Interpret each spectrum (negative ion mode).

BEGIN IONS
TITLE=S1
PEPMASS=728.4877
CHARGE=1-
71.069 4
71.073 12
71.077 11
80.945 5
93.069 4
107.084 4
109.852 4
241.217 28 C15H29O2-
279.233 100 C18H31O2-
466.260 5
728.487 93 precursor
END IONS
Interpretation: Ion C39H71NO9P-, likely [M-H]- of C39H72NO9P; structure open. Confidence 0.71. It comes off at 715 s. Energy setting: 21.5.

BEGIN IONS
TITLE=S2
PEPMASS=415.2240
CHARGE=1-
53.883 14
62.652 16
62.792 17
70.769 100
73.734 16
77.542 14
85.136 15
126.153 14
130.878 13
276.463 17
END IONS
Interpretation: Best ion formula, uncertain: C21H36O6P-. Possibly formed in the source. Much of the strong signal is not assigned to this ion. It comes off at 713 s. Energy setting: 21.5.

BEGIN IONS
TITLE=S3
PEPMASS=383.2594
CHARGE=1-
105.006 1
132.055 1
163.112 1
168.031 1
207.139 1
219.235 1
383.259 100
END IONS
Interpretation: Best ion formula, uncertain: C25H35O3-. A better scan would help confirm this. It comes off at 714 s. Energy setting: 21.5.

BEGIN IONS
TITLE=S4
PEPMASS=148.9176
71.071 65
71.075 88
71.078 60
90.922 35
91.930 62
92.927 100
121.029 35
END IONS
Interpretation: Likely inorganic or metal-containing ion. Confidence 0.80. It comes off at 711 s. Energy setting: 21.5.

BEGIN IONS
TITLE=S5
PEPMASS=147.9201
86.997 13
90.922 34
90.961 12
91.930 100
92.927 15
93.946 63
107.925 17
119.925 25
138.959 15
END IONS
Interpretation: Likely inorganic or metal-containing ion. Confidence 0.80. It comes off at 707 s. Energy setting: 21.5.

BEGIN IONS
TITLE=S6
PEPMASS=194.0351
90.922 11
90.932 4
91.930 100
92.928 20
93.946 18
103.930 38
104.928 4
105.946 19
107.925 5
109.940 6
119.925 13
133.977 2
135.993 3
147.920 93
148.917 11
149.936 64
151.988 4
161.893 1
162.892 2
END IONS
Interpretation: Likely inorganic or metal-containing ion. Confidence 0.80. The spectrum may be mixed. It comes off at 712 s. Energy setting: 21.5.

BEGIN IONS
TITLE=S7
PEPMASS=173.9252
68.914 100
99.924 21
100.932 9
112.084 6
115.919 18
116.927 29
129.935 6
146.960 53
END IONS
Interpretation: Likely inorganic or metal-containing ion. Confidence 0.80. It comes off at 703 s. Energy setting: 21.5.

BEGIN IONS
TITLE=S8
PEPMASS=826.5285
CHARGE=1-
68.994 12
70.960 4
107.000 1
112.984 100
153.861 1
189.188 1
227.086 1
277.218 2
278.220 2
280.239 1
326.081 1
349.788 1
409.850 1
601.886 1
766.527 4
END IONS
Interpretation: Best ion formula, uncertain: C42H75F3NO11-. This ion alone may not settle the call. It comes off at 713 s. Energy setting: 21.5.

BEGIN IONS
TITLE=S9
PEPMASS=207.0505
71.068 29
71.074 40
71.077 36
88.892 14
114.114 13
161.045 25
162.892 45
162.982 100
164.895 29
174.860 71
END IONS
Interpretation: Likely inorganic or metal-containing ion. Confidence 0.80. The spectrum may be mixed. It comes off at 712 s. Energy setting: 21.5.

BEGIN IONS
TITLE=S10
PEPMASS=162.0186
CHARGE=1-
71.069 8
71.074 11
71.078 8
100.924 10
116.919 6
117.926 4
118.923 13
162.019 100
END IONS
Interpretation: Likely inorganic or metal-containing ion. Confidence 0.80. It comes off at 704 s. Energy setting: 21.5.

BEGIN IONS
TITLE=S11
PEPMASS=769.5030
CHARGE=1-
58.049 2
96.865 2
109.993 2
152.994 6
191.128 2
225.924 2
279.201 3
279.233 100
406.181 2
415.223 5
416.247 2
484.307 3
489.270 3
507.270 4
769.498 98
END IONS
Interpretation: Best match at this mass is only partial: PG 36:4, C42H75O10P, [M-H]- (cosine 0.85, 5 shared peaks). It comes off at 706 s. Energy setting: 21.5.

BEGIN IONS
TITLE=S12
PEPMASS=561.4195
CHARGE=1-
80.088 5
227.201 35 C14H27O2-
333.210 10 C17H33O4S-
349.418 5
561.420 100 precursor
END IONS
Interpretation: Best ion formula, uncertain: C31H61O6S-. A better scan would help confirm this. Confidence 0.70. It comes off at 703 s. Energy setting: 21.5.

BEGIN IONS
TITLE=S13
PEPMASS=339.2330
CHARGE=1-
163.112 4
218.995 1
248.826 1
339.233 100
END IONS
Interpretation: Best ion formula, uncertain: C23H31O2-. It comes off at 715 s. Energy setting: 21.5.

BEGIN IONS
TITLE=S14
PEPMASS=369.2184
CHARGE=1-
59.052 10
96.957 9
185.025 10
187.896 11
191.773 11
233.166 58 C14H21N2O-
239.764 10
295.182 100 C19H23N2O- loss of C3H6O2
308.746 11
END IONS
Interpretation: Best ion formula, uncertain: C22H29N2O3-. Confidence 0.68. It comes off at 706 s. Energy setting: 21.5.

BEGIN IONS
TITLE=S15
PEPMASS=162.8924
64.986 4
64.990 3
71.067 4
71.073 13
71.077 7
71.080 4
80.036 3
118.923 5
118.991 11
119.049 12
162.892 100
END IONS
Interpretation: Likely inorganic or metal-containing ion. A better scan would help confirm this. Confidence 0.78. The spectrum may be mixed. It comes off at 705 s. Energy setting: 21.5.

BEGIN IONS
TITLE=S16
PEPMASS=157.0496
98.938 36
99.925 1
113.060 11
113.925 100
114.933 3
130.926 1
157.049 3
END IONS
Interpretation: Likely inorganic or metal-containing ion. Confidence 0.80. The spectrum may be mixed. It comes off at 702 s. Energy setting: 21.5.

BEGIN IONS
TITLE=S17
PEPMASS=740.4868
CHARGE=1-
168.006 2
253.217 2
255.233 36 C16H31O2-
255.261 1
277.217 98 C18H29O2-
277.249 3
278.220 3
279.231 4
280.233 2
281.240 3
282.242 1
324.086 1
391.224 5 C19H36O6P-
411.310 1
413.208 2
462.264 2
480.273 5 C22H43NO8P-
484.244 1
494.786 1
685.594 1
730.466 1
740.488 100 precursor
END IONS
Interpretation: [M-H]- of C40H72NO9P; a weak lead is CCC=CCC=CCC=CCCCCCCCCCC(=O)OCC(COP(=O)(O)OCCNC(=O)CCCCCCCCCCC)OC(=O)CC or something close to it. Likely class: Glycerophospholipids. Confidence 0.53. It comes off at 714 s. Energy setting: 21.5.

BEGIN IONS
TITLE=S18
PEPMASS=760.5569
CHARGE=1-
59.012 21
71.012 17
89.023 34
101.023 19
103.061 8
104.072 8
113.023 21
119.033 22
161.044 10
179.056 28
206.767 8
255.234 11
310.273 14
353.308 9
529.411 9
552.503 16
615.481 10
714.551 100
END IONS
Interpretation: Ion formula C41H78NO11-; adduct and structure open. It comes off at 705 s. Energy setting: 21.5.

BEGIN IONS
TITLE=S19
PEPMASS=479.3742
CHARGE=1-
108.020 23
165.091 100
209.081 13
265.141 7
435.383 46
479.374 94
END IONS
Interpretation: Neutral losses: CO2 to 435.383. It comes off at 709 s. Energy setting: 21.5.

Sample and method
Source: Solanum lycopersicum
Instrument: Thermo Q Exactive Plus Orbitrap
Material: roots
Method: C30 reversed phase, negative mode
Extract: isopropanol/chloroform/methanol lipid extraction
Treatment: control (no waterlogging)
Strain: Moneymaker
This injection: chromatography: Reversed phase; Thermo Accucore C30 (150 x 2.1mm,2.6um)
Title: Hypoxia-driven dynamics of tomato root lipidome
